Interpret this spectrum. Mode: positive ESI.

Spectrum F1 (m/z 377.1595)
strong (>30%): 299.128 [C18H19O4+ (C2H6O3 lost)] 377.159 [C20H25O7+ precursor]
medium (5-30%): 81.070 [C6H9+] 95.049 [C6H7O+] 107.086 [C8H11+] 125.096 [C8H13O+] 133.101 [C10H13+] 143.107 [C8H15O2+] 145.101 [C11H13+] 187.148 [C14H19+] 197.045 [C9H9O5+] 205.050 [C11H9O4+] 205.159 [C14H21O+] 223.060 [C11H11O5+] 244.073 [C14H12O4+•] 317.138 [C18H21O5+ (C2H4O2 lost)] 341.211 359.222
Call: Ion formula probably C20H25O7+. Confidence 0.77. Retention 5.0 min.

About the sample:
MS platform: Q Exactive
Run type: pooled QC
Method: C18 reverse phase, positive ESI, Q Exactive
Project: Chemical and Genetic Fungal Diversity
